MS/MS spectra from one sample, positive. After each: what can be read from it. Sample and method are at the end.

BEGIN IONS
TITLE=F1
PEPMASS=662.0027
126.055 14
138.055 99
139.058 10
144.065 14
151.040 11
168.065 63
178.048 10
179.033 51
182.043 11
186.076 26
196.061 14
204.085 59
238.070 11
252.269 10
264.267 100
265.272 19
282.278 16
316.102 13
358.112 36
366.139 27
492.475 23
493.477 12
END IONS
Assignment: Small ions: 144.065 C6H10NO3+, 138.055 C7H8NO2+, 126.055 C6H8NO2+. Observed at 9.2 min.

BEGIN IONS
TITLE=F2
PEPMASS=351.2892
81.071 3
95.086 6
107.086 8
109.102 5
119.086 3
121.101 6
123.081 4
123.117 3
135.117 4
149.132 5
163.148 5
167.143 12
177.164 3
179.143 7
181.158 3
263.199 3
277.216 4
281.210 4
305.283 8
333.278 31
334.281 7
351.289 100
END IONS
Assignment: Tentatively 3,4-Dimethyl-5-pentyl-2-furanundecanoic acid, CCCCCc1oc(CCCCCCCCCCC(=O)O)c(C)c1C or a related isomer (C22H38O3, [M+H]+). Observed at 9.2 min.
Chance of each structure for C22H38O3 [M+H]+: 41% 3,4-Dimethyl-5-pentyl-2-furanundecanoic acid, CCCCCc1oc(CCCCCCCCCCC(=O)O)c(C)c1C; 4% 11-(5-hexyl-4-methylfuran-2-yl)undecanoic acid, CCCCCCc1oc(CCCCCCCCCCC(=O)O)cc1C; 55% other
Peaks: 351.289 C22H39O3+ (precursor); 333.278 C22H37O2+ (loss of H2O); 305.283 C21H37O+ (loss of CH2O2); 277.216 C18H29O2+ (loss of C4H10O); 179.143 C12H19O+; 177.164 C13H21+; 167.143 C11H19O+; 163.148 C12H19+; 149.132 C11H17+; 135.117 C10H15+; 123.117 C9H15+; 123.081 C8H11O+; 121.101 C9H13+; 119.086 C9H11+; 109.102 C8H13+; 107.086 C8H11+; 95.086 C7H11+

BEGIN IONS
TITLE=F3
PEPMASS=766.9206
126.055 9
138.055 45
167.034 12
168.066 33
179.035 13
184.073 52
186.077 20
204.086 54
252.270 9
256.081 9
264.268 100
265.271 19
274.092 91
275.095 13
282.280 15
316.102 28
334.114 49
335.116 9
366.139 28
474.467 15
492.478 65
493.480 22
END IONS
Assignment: Small ions: 168.066 C8H10NO3+, 138.055 C7H8NO2+, 126.055 C6H8NO2+. Observed at 9.3 min.

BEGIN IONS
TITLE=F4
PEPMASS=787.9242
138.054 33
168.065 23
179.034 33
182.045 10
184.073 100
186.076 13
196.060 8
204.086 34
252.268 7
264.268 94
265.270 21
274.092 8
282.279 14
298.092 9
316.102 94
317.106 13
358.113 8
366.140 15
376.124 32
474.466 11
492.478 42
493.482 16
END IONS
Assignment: Not annotated. Observed at 9.3 min.

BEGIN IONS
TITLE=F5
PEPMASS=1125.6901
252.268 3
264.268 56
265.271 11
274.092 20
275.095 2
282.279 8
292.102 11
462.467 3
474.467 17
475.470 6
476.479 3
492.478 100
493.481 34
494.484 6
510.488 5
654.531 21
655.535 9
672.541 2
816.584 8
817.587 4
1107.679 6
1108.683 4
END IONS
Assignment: Tentatively GM3 d18:1/14:0, CCCCCCCCCCCCCC=CC(O)C(COC1OC(CO)C(OC2OC(CO)C(O)C(OC3(C(=O)O)CC(O)C(NC(C)=O)C(C(O)C(O)CO)O3)C2O)C(O)C1O)NC(=O)CCCCCCCCCCCCC or a related isomer (C55H100N2O21, [M+H]+). Observed at 9.3 min.
Chance of each structure for C55H100N2O21 [M+H]+: 53% GM3 d18:1/14:0, CCCCCCCCCCCCCC=CC(O)C(COC1OC(CO)C(OC2OC(CO)C(O)C(OC3(C(=O)O)CC(O)C(NC(C)=O)C(C(O)C(O)CO)O3)C2O)C(O)C1O)NC(=O)CCCCCCCCCCCCC; 47% other
Peaks: 1107.679 C55H99N2O20+ (loss of H2O); 816.584 C44H82NO12+; 654.531 C38H72NO7+; 510.488 C32H64NO3+; 492.478 C32H62NO2+; 474.467 C32H60NO+; 292.102 C11H18NO8+; 282.279 C18H36NO+; 274.092 C11H16NO7+; 264.268 C18H34N+

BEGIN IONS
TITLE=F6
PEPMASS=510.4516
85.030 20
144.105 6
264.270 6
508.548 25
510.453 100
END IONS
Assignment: Ion formula probably C31H60NO4+. Observed at 9.6 min.

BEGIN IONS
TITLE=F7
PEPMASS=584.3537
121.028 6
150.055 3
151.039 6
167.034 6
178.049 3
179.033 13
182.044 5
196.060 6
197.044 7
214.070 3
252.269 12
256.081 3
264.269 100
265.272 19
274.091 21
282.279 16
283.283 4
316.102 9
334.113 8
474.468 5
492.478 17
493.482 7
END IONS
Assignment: Candidate ion formulas, none certain: C29H50N3O9+ (73% of fragment height). Observed at 9.7 min.

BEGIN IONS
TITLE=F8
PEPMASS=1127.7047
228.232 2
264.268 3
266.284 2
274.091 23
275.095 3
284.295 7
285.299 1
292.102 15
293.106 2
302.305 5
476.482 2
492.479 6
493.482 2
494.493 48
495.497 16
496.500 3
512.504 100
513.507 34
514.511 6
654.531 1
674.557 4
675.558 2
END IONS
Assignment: Likely formula C55H102N2O21 ([M+H]+, ion C55H103N2O21+). Observed at 9.8 min.
Chance of each structure for C55H102N2O21 [M+H]+: 29% GM3 d18:0/14:0, CCCCCCCCCCCCCCCC(O)C(COC1OC(CO)C(OC2OC(CO)C(O)C(OC3(C(=O)O)CC(O)C(NC(C)=O)C(C(O)C(O)CO)O3)C2O)C(O)C1O)NC(=O)CCCCCCCCCCCCC; 71% other
Peaks: 674.557 C38H76NO8+; 512.504 C32H66NO3+; 494.493 C32H64NO2+; 492.479 C32H62NO2+; 302.305 C18H40NO2+; 292.102 C11H18NO8+; 284.295 C18H38NO+; 274.091 C11H16NO7+

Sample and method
Source given for the study: food metagenome
MS platform: maXis
Method: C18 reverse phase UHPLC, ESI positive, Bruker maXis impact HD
Material: Herring_raw
Setting: solid material, frozen
Extract: ethanol-water (19:1)
Title: GFOP - Food - Beverage - Data set 1
